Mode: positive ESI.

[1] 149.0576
104.0085: 71
105.0297: 350 (C5H6NaO+ (loss of C2H4O))
116.9672: 87
128.0154: 54
130.9538: 74
131.9965: 57
149.0582: 999 (precursor)
Annotation?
Best ion formula, uncertain: C7H10NaO2+. This scan alone may not settle the call. Estimated probability 0.80. Eluted at 0.2 min.

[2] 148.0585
84.0409: 458 (C2H7NNaO+ (loss of CH2O2 + H2O))
102.0518: 410
130.0466: 751 (C3H9NNaO3+ (loss of H2O))
130.0857: 131
148.0581: 999 (precursor)
Identity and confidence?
Best ion formula, uncertain: C3H11NNaO4+. This ion alone may not settle the call. Estimated probability 0.83. Eluted at 0.2 min.

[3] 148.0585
84.0408: 445 (C2H7NNaO+ (loss of CH2O2 + H2O))
102.0508: 474
130.0475: 856 (C3H9NNaO3+ (loss of H2O))
130.0845: 51
148.0585: 999 (precursor)
What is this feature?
Best ion formula, uncertain: C3H11NNaO4+. This ion alone may not settle the call. Estimated probability 0.87. Eluted at 0.3 min.

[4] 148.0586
84.0401: 273
102.0507: 171
127.0089: 22
130.0478: 497 (C5H8NO3+ (loss of H2O))
130.0955: 26
131.0492: 40
139.0394: 21
148.0584: 999 (precursor)
Annotation?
[M+H]+ of C5H9NO4, probably glutamic acid, NC(CCC(=O)O)C(=O)O. Likely class: Carboxylic acids and derivatives. This scan alone may not settle the call. Estimated probability 0.81. Eluted at 0.3 min.
Possible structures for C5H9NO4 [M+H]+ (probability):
glutamic acid, NC(CCC(=O)O)C(=O)O (0.81)
something else (0.19)

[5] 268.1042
136.0593: 999 (C4H10NO4+)
137.0451: 108 (C5H5N4O+)
137.0587: 91
268.1043: 430 (precursor)
Annotation?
[M+H]+ of C10H13N5O4, probably Adenosine, Nc1ncnc2c1ncn2C1OC(CO)C(O)C1O. Estimated probability 0.81. Eluted at 0.4 min.
Possible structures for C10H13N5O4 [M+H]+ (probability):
Adenosine, Nc1ncnc2c1ncn2C1OC(CO)C(O)C1O (0.81)
something else (0.19)

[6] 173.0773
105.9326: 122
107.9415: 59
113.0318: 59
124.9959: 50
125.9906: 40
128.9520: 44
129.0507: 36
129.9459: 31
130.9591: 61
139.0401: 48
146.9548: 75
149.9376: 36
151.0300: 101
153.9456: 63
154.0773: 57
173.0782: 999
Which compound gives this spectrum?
Best ion formula, uncertain: C6H14NaO4+. This ion alone may not settle the call. Eluted at 0.5 min.

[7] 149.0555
81.0299: 69 (C3H6NaO+ (loss of C4H4O))
84.9532: 43
105.0312: 192 (C5H6NaO+ (loss of C2H4O))
105.9605: 80
117.0306: 61 (C6H6NaO+ (loss of CH4O))
130.0435: 67
130.0602: 45
132.0039: 56
149.0581: 999 (precursor)
What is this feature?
Best ion formula, uncertain: C7H10NaO2+. This scan alone may not settle the call. Estimated probability 0.53. Eluted at 0.6 min.

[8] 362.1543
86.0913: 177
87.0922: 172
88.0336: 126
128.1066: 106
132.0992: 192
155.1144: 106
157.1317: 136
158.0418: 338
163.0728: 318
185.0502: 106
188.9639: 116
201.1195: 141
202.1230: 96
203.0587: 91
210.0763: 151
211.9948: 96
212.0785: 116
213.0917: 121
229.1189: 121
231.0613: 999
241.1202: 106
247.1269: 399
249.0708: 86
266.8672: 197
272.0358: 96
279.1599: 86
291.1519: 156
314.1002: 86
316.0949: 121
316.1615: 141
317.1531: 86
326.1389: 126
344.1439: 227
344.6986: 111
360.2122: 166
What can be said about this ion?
Losses from the precursor: H2O to 344.1439. Fragments with one fitting formula: 87.0922 C4H11N2+. Eluted at 2.0 min.

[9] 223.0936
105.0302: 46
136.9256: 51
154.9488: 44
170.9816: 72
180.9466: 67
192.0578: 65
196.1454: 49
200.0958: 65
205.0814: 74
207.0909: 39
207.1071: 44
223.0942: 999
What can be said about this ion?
Best ion formula, uncertain: C10H16NaO4+. This scan alone may not settle the call. Eluted at 2.1 min.

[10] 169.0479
84.9574: 47
93.0248: 16
104.9705: 22
109.0257: 160
111.0043: 48
125.0590: 59 (C7H9O2+ (loss of CO2))
140.0727: 21
141.0523: 268 (C7H9O3+ (loss of CO))
142.0625: 19
144.1077: 19
146.1183: 25
151.0732: 40
152.0762: 27
169.0484: 999 (precursor)
What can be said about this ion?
[M+H]+ of C8H8O4; best candidate, uncertain: 2,6-Dimethoxyquinone, COC1=CC(=O)C=C(OC)C1=O. Likely class: Organooxygen compounds. This scan alone may not settle the call. Estimated probability 0.66. Eluted at 2.2 min.
Possible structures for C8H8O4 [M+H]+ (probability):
2,6-Dimethoxyquinone, COC1=CC(=O)C=C(OC)C1=O (0.66)
2,5-Dimethoxy-1,4-benzoquinone, COC1=CC(=O)C(OC)=CC1=O (0.07)
3,5-dimethoxycyclohexa-3,5-diene-1,2-dione, COC1=CC(=O)C(=O)C(OC)=C1 (0.03)
4,5-dimethoxycyclohexa-3,5-diene-1,2-dione, COC1=CC(=O)C(=O)C=C1OC (0.03)
something else (0.21)

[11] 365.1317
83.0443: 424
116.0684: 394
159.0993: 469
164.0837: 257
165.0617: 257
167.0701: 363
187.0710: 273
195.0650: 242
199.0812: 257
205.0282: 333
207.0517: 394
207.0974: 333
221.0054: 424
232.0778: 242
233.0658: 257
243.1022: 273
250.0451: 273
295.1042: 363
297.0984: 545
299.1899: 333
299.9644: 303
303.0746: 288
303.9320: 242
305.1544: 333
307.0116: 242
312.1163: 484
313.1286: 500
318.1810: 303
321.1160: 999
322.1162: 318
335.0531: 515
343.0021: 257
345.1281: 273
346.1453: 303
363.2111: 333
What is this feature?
Best ion formula, uncertain: C20H22NaO5+. This ion alone may not settle the call. Eluted at 2.2 min.

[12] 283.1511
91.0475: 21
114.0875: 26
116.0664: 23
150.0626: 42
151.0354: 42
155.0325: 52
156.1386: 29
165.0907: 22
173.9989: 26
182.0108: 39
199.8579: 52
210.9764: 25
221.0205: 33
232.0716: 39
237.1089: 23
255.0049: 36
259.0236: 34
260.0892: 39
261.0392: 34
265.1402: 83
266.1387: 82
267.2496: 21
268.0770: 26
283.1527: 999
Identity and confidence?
Best ion formula, uncertain: C15H23O5+. This scan alone may not settle the call. Eluted at 2.4 min.

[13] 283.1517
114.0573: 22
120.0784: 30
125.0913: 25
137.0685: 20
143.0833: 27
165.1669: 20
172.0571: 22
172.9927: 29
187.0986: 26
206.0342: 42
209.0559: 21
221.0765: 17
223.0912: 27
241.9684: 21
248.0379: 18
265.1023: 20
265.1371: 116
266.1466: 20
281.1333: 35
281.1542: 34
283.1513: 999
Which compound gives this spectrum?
Best ion formula, uncertain: C15H23O5+. This scan alone may not settle the call. Eluted at 2.4 min.

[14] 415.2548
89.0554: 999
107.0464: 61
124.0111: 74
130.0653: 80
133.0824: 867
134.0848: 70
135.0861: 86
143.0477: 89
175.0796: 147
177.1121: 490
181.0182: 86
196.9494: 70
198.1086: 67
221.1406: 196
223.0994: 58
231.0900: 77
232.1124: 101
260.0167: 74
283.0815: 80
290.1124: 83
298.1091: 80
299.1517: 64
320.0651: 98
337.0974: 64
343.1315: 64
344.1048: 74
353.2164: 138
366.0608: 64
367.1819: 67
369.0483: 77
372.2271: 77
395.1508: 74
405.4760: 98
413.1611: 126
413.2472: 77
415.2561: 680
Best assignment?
Best ion formula, uncertain: C18H39O10+. Much of the strong signal is not assigned to this ion. Eluted at 2.5 min.

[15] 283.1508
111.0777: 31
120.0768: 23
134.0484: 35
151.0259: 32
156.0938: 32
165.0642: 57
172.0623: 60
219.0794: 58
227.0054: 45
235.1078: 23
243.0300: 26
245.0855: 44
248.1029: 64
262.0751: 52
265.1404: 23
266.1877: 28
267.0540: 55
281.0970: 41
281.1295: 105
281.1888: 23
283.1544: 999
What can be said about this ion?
Best ion formula, uncertain: C15H23O5+. This scan alone may not settle the call. Eluted at 2.5 min.

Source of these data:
Species: Homo sapiens
Acquired on: maXis
Clinical group: healthy
Material: feces
Title: DrugMetabolism
Tags: fecal, urine, skin, healthy subjects, drug metabolism
Accession: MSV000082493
